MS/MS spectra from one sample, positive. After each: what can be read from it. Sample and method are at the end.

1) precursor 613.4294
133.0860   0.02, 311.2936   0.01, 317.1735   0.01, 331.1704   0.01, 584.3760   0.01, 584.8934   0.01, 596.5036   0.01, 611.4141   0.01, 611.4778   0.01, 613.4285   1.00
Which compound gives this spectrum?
Tentative composition C32H62NaO9+. A better scan would help confirm this. Retention time: 450 s.

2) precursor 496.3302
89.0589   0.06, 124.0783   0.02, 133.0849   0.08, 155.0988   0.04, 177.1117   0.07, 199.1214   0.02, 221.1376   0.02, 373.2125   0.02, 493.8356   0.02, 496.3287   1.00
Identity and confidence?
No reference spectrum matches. No formula scored well. Fragments with one fitting formula: 89.0589 C4H9O2+. Commonly read as 89.0589 (polyethylene glycol unit), though other structures fit. Retention time: 452 s.

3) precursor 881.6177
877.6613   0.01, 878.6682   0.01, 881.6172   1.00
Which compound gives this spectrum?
Tentative composition C44H90NaO15+. This ion alone may not settle the call. Retention time: 453 s.
